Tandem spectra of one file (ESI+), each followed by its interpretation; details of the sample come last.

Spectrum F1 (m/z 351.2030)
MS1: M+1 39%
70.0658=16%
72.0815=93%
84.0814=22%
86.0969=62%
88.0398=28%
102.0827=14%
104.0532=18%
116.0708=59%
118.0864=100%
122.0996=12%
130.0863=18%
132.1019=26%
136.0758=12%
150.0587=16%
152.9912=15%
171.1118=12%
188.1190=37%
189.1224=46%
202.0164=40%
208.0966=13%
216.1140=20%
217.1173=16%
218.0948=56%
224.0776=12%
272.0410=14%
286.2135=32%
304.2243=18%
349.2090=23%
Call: By mass alone: 136.0758 C8H10NO+, 132.1019 C6H14NO2+, 130.0863 C6H12NO2+, 118.0864 C5H12NO2+, 116.0708 C5H10NO2+, 88.0398 C3H6NO2+, 86.0969 C5H12N+, 84.0814 C5H10N+, 72.0815 C4H10N+, 70.0658 C4H8N+. Commonly read as 86.0969 (leucine or isoleucine immonium), 84.0814 (lysine or pipecolate immonium), 70.0658 (proline immonium), though other structures fit. Eluted at 418 s. CE 30.

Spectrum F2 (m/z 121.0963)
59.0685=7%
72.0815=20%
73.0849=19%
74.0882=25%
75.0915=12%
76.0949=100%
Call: Mass differences fit CH2O2 to 75.0915. By mass alone: 75.0915 C3H11N2+, 72.0815 C4H10N+. Eluted at 418 s. CE 30.

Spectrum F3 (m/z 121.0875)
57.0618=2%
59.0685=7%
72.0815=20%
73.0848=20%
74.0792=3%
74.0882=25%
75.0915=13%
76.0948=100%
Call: Tentative composition C5H14NS+. What was isolated is the M+1 isotope of that ion. The spectrum may be mixed. Eluted at 419 s. CE 30.

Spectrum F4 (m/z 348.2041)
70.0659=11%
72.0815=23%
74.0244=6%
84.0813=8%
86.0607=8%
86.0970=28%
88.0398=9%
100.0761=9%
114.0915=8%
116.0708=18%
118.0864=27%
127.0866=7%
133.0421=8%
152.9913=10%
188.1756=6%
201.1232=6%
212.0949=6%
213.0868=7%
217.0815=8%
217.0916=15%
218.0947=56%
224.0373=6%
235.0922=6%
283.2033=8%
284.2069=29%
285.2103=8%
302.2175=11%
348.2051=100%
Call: By mass alone: 127.0866 C6H11N2O+, 118.0864 C5H12NO2+, 116.0708 C5H10NO2+, 114.0915 C6H12NO+, 100.0761 C5H10NO+, 88.0398 C3H6NO2+, 86.0970 C5H12N+, 86.0607 C4H8NO+, 84.0813 C5H10N+, 74.0244 C2H4NO2+, 72.0815 C4H10N+, 70.0659 C4H8N+. Commonly read as 86.0970 (leucine or isoleucine immonium), 70.0659 (proline immonium), though other structures fit. The spectrum may be mixed. Eluted at 420 s. CE 30.

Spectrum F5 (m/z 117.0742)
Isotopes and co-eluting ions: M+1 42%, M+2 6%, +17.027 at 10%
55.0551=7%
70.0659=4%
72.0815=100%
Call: Tentative composition C5H10NO2+. What was isolated is the M+1 isotope of that ion. Confidence 0.86. Eluted at 420 s. CE 30.

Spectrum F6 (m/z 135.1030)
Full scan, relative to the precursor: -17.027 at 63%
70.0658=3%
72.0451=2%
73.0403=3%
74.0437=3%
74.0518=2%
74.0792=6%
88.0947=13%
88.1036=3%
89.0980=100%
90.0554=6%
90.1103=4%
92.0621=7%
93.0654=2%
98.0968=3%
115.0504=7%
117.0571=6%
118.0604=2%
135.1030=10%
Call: Mass differences fit CH2O2 to 89.0980. Eluted at 421 s. CE 30.

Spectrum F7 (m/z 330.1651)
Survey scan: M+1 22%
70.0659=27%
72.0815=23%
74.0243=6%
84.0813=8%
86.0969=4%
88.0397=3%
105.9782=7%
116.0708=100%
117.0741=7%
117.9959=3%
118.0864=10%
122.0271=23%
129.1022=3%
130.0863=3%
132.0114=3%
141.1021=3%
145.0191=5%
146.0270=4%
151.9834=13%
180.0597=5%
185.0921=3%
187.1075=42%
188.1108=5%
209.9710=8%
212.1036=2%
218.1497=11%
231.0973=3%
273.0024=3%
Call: Candidate ion formulas, none certain: C14H24N3O6+ (61% of fragment height). If right, neutral C14H23N3O6, [M+H]+. If C14H24N3O6+: assigned ions: 218.1497 C9H20N3O3+, 187.1075 C8H15N2O3+, 118.0864 C5H12NO2+, 116.0708 C5H10NO2+, 105.9782 CNO5+, 86.0969 C5H12N+, 84.0813 C5H10N+, 74.0243 C2H4NO2+, 72.0815 C4H10N+, 70.0659 C4H8N+. Eluted at 423 s. CE 30.

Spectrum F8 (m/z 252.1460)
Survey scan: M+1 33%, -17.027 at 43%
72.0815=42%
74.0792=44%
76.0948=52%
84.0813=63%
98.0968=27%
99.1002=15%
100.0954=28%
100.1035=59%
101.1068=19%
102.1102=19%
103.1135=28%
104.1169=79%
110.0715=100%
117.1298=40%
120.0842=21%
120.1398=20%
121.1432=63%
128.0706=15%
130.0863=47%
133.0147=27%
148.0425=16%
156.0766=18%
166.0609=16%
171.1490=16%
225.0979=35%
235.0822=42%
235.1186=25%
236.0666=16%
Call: By mass alone: 156.0766 C6H10N3O2+, 130.0863 C6H12NO2+, 110.0715 C5H8N3+, 98.0968 C6H12N+, 84.0813 C5H10N+, 72.0815 C4H10N+. Commonly read as 110.0715 (histidine immonium), 84.0813 (lysine or pipecolate immonium), though other structures fit. Eluted at 423 s. CE 30.

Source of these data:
Organism: Mus musculus gut microbiota
Instrument: Thermo Q Exactive Orbitrap
This injection: material: culture medium of fecal microbiota; method: HILIC positive mode; dose: 4 g/L; treatment: 13C-inulin; time: 24 h; chromatography: HILIC; SeQuant ZIC-HILIC (150 x 2.1mm, 5um)
Data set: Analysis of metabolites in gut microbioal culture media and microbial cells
